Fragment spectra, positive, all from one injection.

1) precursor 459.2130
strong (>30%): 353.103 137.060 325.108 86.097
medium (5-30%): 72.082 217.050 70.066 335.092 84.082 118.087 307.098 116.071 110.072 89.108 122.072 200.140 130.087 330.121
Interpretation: Small ions: 130.087 C6H12NO2+, 122.072 C6H8N3+, 118.087 C5H12NO2+, 116.071 C5H10NO2+, 110.072 C5H8N3+, 89.108 C4H13N2+, 86.097 C5H12N+, 84.082 C5H10N+, 72.082 C4H10N+, 70.066 C4H8N+. RT 11.1 min.

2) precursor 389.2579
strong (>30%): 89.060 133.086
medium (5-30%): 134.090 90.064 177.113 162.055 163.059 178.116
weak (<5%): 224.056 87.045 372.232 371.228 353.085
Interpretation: [M+NH4]+ of C16H34O9; best candidate, uncertain: Octaethylene glycol, OCCOCCOCCOCCOCCOCCOCCOCCO. Likely class: Organooxygen compounds. The selected precursor is its M+1 isotope peak. RT 11.2 min.

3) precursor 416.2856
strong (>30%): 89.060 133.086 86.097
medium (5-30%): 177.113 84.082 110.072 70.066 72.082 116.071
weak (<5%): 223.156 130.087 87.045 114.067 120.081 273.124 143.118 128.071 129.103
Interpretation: Small ions: 133.086 C6H13O3+, 116.071 C5H10NO2+, 110.072 C5H8N3+, 89.060 C4H9O2+, 86.097 C5H12N+, 84.082 C5H10N+, 72.082 C4H10N+, 70.066 C4H8N+. RT 11.2 min.

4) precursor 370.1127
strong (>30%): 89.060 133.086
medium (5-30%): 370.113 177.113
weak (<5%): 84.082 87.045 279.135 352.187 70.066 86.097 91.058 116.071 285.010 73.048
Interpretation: Small ions: 89.060 C4H9O2+. Formula candidates: C16H20NO9+ (68% of fragment height). RT 11.2 min.

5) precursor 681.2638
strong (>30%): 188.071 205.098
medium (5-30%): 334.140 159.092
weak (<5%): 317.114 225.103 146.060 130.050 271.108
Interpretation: Small ions: 159.092 C10H11N2+. Formula candidates: C39H41N2O7S+ (100% of fragment height). RT 11.2 min.

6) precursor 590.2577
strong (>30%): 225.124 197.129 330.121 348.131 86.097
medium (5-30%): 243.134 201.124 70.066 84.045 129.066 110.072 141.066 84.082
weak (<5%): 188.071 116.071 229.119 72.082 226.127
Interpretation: Small ions: 141.066 C6H9N2O2+, 129.066 C5H9N2O2+, 110.072 C5H8N3+, 86.097 C5H12N+, 84.082 C5H10N+, 84.045 C4H6NO+, 70.066 C4H8N+. RT 11.2 min.

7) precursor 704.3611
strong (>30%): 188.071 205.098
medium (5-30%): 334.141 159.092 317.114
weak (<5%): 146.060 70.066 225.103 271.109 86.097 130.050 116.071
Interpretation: Small ions: 159.092 C10H11N2+. Formula candidates: C32H54N3O14+ (97% of fragment height). RT 11.2 min.

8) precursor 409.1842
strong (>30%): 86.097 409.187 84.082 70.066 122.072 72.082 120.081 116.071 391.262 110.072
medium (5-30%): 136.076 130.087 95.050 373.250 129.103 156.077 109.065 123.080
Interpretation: Small ions: 156.077 C6H10N3O2+, 136.076 C8H10NO+, 130.087 C6H12NO2+, 129.103 C6H13N2O+, 122.072 C6H8N3+, 120.081 C8H10N+, 116.071 C5H10NO2+, 110.072 C5H8N3+, 109.065 C7H9O+, 95.050 C6H7O+, 86.097 C5H12N+, 84.082 C5H10N+, 72.082 C4H10N+, 70.066 C4H8N+. Formula candidates: C17H25N6O6+ (91% of fragment height). RT 11.2 min.

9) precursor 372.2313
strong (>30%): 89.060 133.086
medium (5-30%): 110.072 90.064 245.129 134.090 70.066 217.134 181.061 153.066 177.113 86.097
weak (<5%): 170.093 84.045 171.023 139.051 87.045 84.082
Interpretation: Small ions: 133.086 C6H13O3+, 110.072 C5H8N3+, 89.060 C4H9O2+, 86.097 C5H12N+, 70.066 C4H8N+. RT 11.2 min.

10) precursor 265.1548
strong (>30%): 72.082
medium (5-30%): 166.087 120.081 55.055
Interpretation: [M+H]+ of C14H20N2O3; probably Valylphenylalanine, CC(C)C(N)C(=O)NC(Cc1ccccc1)C(=O)O or a near isomer. Likely class: Carboxylic acids and derivatives. RT 11.2 min.
Chance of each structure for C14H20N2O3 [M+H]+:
  Valylphenylalanine, CC(C)C(N)C(=O)NC(Cc1ccccc1)C(=O)O, p=77%
  something else, p=23%
Peak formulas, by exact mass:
  m/z 166.087 C9H12NO2+ (C5H9NO lost)
  m/z 120.081 C8H10N+
  m/z 72.082 C4H10N+
  m/z 55.055 C4H7+

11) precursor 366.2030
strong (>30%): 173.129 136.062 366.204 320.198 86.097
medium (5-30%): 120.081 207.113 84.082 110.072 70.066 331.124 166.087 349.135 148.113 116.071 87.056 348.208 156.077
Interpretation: [M+H]+ of C18H27N3O5; a weak lead is Ser-Leu-Phe, CC(C)CC(NC(=O)C(N)CO)C(=O)NC(Cc1ccccc1)C(=O)O or something close to it. Likely class: Polypeptides. RT 11.2 min.
Peak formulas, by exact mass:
  m/z 366.204 precursor
  m/z 320.198 C17H26N3O3+ (CH2O2 lost)
  m/z 207.113 C11H15N2O2+
  m/z 173.129 C8H17N2O2+
  m/z 166.087 C9H12NO2+
  m/z 156.077 C6H10N3O2+
  m/z 148.113 C10H14N+
  m/z 120.081 C8H10N+
  m/z 116.071 C5H10NO2+
  m/z 110.072 C5H8N3+
  m/z 87.056 C3H7N2O+
  m/z 86.097 C5H12N+
  m/z 84.082 C5H10N+
  m/z 70.066 C4H8N+

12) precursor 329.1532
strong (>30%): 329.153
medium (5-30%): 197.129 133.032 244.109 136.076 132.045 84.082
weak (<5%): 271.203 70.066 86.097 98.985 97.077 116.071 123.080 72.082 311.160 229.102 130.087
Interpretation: Small ions: 136.076 C8H10NO+, 130.087 C6H12NO2+, 116.071 C5H10NO2+, 97.077 C5H9N2+, 86.097 C5H12N+, 84.082 C5H10N+, 72.082 C4H10N+, 70.066 C4H8N+. RT 11.2 min.

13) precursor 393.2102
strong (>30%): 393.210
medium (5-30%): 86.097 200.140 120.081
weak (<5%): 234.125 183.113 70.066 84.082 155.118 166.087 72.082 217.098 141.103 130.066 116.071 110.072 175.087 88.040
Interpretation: Small ions: 130.066 C9H8N+, 120.081 C8H10N+, 116.071 C5H10NO2+, 110.072 C5H8N3+, 88.040 C3H6NO2+, 86.097 C5H12N+, 84.082 C5H10N+, 72.082 C4H10N+, 70.066 C4H8N+. Formula candidates: C14H29N6O7+ (97% of fragment height). RT 11.2 min.

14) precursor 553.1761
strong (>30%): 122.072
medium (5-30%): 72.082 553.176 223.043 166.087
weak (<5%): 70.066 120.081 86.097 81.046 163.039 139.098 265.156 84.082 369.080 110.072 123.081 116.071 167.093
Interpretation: Small ions: 122.072 C6H8N3+, 72.082 C4H10N+. RT 11.2 min.

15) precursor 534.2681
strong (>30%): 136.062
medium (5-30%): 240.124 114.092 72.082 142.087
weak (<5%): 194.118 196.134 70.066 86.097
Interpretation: Small ions: 114.092 C6H12NO+, 72.082 C4H10N+. RT 11.2 min.

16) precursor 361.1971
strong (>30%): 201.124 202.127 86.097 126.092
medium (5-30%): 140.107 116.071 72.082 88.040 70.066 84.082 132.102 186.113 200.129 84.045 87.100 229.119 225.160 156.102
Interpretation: Ion formula probably C16H29N2O7+. Another ion of the same compound would help confirm this. RT 11.2 min.
Peak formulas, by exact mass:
  m/z 229.119 C10H17N2O4+
  m/z 225.160 C12H21N2O2+
  m/z 201.124 C9H17N2O3+
  m/z 200.129 C10H18NO3+
  m/z 186.113 C9H16NO3+
  m/z 156.102 C8H14NO2+
  m/z 140.107 C8H14NO+
  m/z 132.102 C6H14NO2+
  m/z 126.092 C7H12NO+
  m/z 116.071 C5H10NO2+
  m/z 88.040 C3H6NO2+
  m/z 86.097 C5H12N+
  m/z 84.082 C5H10N+
  m/z 84.045 C4H6NO+
  m/z 72.082 C4H10N+
  m/z 70.066 C4H8N+

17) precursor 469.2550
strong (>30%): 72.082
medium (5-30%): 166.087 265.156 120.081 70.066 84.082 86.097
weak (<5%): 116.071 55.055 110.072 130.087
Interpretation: Small ions: 120.081 C8H10N+, 86.097 C5H12N+, 84.082 C5H10N+, 72.082 C4H10N+, 70.066 C4H8N+. Formula candidates: C23H37N2O8+ (85% of fragment height). RT 11.2 min.

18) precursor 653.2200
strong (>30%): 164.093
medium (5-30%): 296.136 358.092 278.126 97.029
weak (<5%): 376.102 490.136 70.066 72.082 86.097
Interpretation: [M+H]+ of C24H33N10O10P; a weak lead is CN(C)c1ncnc2c1ncn2C1OC(COP(=O)(O)OCC2OC(n3cnc4c(N(C)C)ncnc43)C(O)C2O)C(O)C1O or something close to it. Likely class: Purine nucleotides. RT 11.3 min.
Chance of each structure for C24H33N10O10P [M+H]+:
  CN(C)c1ncnc2c1ncn2C1OC(COP(=O)(O)OCC2OC(n3cnc4c(N(C)C)ncnc43)C(O)C2O)C(O)C1O, p=35%
  CN(C)c1ncnc2c1ncn2C1OC(COP(=O)(O)OC2C(CO)OC(n3cnc4c(N(C)C)ncnc43)C2O)C(O)C1O (in silico), p=5%
  CN(C)c1ncnc2c1ncn2C1OC(COP(=O)(O)OC2C(O)C(CO)OC2n2cnc3c(N(C)C)ncnc32)C(O)C1O (in silico), p=5%
  something else, p=55%
Peak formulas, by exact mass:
  m/z 97.029 C5H5O2+

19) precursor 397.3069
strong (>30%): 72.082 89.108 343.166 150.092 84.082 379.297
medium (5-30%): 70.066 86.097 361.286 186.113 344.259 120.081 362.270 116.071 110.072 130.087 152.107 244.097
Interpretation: Likely formula C22H40N2O4 ([M+H]+, ion C22H41N2O4+). RT 11.3 min.
Peak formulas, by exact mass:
  m/z 379.297 C22H39N2O3+ (H2O lost)
  m/z 362.270 C22H36NO3+ (H2O + NH3 lost)
  m/z 361.286 C22H37N2O2+ (2 H2O lost)
  m/z 344.259 C22H34NO2+ (2 H2O + NH3 lost)
  m/z 186.113 C9H16NO3+
  m/z 152.107 C9H14NO+
  m/z 150.092 C9H12NO+
  m/z 130.087 C6H12NO2+
  m/z 120.081 C8H10N+
  m/z 116.071 C5H10NO2+
  m/z 89.108 C4H13N2+
  m/z 86.097 C5H12N+
  m/z 84.082 C5H10N+
  m/z 72.082 C4H10N+
  m/z 70.066 C4H8N+

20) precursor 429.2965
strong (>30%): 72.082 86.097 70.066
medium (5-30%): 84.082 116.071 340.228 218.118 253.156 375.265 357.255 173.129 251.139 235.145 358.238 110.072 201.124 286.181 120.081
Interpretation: Likely formula C22H40N2O6 ([M+H]+, ion C22H41N2O6+). RT 11.3 min.
Peak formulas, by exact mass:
  m/z 375.265 C22H35N2O3+ (3 H2O lost)
  m/z 357.255 C22H33N2O2+ (H8O4 lost)
  m/z 340.228 C22H30NO2+ (H11NO4 lost)
  m/z 253.156 C13H21N2O3+
  m/z 235.145 C13H19N2O2+
  m/z 218.118 C13H16NO2+
  m/z 201.124 C9H17N2O3+
  m/z 173.129 C8H17N2O2+
  m/z 120.081 C8H10N+
  m/z 116.071 C5H10NO2+
  m/z 86.097 C5H12N+
  m/z 84.082 C5H10N+
  m/z 72.082 C4H10N+
  m/z 70.066 C4H8N+

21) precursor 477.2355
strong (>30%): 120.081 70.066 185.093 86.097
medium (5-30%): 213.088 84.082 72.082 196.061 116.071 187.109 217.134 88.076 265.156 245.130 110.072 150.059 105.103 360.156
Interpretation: Likely formula C23H32N4O7 ([M+H]+, ion C23H33N4O7+). RT 11.3 min.
Chance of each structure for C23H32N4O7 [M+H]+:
  CC(C)C(NC(=O)C(Cc1ccccc1)NC(=O)C(CC(=O)O)NC(=O)C1CCCN1)C(=O)O (in silico), p=4%
  CC(C)C(NC(=O)C(CC(=O)O)NC(=O)C1CCCN1C(=O)C(N)Cc1ccccc1)C(=O)O (in silico), p=3%
  CC(C)C(NC(=O)C(Cc1ccccc1)NC(=O)C1CCCN1C(=O)C(N)CC(=O)O)C(=O)O (in silico), p=3%
  something else, p=90%
Peak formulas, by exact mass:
  m/z 360.156 C18H22N3O5+
  m/z 265.156 C14H21N2O3+
  m/z 245.130 C14H17N2O2+
  m/z 217.134 C13H17N2O+
  m/z 213.088 C9H13N2O4+
  m/z 196.061 C9H10NO4+
  m/z 187.109 C8H15N2O3+
  m/z 185.093 C8H13N2O3+
  m/z 120.081 C8H10N+
  m/z 116.071 C5H10NO2+
  m/z 110.072 C5H8N3+
  m/z 105.103 C4H13N2O+
  m/z 88.076 C4H10NO+
  m/z 86.097 C5H12N+
  m/z 84.082 C5H10N+
  m/z 72.082 C4H10N+
  m/z 70.066 C4H8N+

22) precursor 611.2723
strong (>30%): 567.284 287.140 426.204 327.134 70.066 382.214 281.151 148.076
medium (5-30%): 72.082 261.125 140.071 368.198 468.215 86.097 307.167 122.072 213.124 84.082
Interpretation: Neutral losses: CO2 to 567.284. Small ions: 122.072 C6H8N3+, 86.097 C5H12N+, 84.082 C5H10N+, 72.082 C4H10N+, 70.066 C4H8N+. Formula candidates: C31H39N4O9+ (100% of fragment height). RT 11.3 min.

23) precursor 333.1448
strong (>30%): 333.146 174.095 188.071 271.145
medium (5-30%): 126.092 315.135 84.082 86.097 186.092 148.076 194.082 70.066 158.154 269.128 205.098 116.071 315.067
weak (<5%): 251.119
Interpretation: Likely formula C17H20N2O5 ([M+H]+, ion C17H21N2O5+). RT 11.3 min.
Chance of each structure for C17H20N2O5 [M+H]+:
  O=C(O)CCCCC(=O)NC(Cc1c[nH]c2ccccc12)C(=O)O (in silico), p=11%
  something else, p=89%
Peak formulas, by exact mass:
  m/z 333.146 precursor
  m/z 315.135 C17H19N2O4+ (H2O lost)
  m/z 271.145 C16H19N2O2+ (CH2O3 lost)
  m/z 269.128 C13H19NO5+•
  m/z 251.119 C16H15N2O+ (CH6O4 lost)
  m/z 205.098 C11H13N2O2+
  m/z 194.082 C10H12NO3+
  m/z 188.071 C11H10NO2+
  m/z 186.092 C12H12NO+
  m/z 148.076 C9H10NO+
  m/z 126.092 C7H12NO+
  m/z 116.071 C5H10NO2+
  m/z 86.097 C5H12N+
  m/z 84.082 C5H10N+
  m/z 70.066 C4H8N+

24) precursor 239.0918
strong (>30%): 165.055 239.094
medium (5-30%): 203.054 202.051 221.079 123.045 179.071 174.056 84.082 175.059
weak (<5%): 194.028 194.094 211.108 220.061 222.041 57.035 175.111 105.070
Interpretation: Likely formula C12H14O5 ([M+H]+, ion C12H15O5+). RT 11.3 min.
Peak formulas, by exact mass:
  m/z 239.094 precursor
  m/z 179.071 C10H11O3+ (C2H4O2 lost)
  m/z 165.055 C9H9O3+ (C3H6O2 lost)
  m/z 123.045 C7H7O2+

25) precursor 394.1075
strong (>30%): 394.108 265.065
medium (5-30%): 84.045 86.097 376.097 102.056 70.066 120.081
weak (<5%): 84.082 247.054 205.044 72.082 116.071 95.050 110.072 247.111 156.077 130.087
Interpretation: Ion formula probably C17H20N3O6S+. RT 11.3 min.
Peak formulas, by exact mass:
  m/z 394.108 precursor
  m/z 376.097 C17H18N3O5S+ (H2O lost)
  m/z 265.065 C12H13N2O3S+
  m/z 247.054 C12H11N2O2S+
  m/z 205.044 C10H9N2OS+
  m/z 120.081 C8H10N+
  m/z 116.071 C5H10NO2+
  m/z 110.072 C5H8N3+
  m/z 102.056 C4H8NO2+
  m/z 95.050 C6H7O+
  m/z 86.097 C5H12N+
  m/z 84.082 C5H10N+
  m/z 84.045 C4H6NO+
  m/z 72.082 C4H10N+
  m/z 70.066 C4H8N+

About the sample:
Organism: Mus musculus
Mass spectrometer: Q-Exactive
Study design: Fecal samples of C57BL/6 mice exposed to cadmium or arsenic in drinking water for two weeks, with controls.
Medium: drinking water
Material: feces
Method: nanoLC Q-Exactive positive DDA
Strain: C57BL/6
Time: 2 weeks exposure
Dataset: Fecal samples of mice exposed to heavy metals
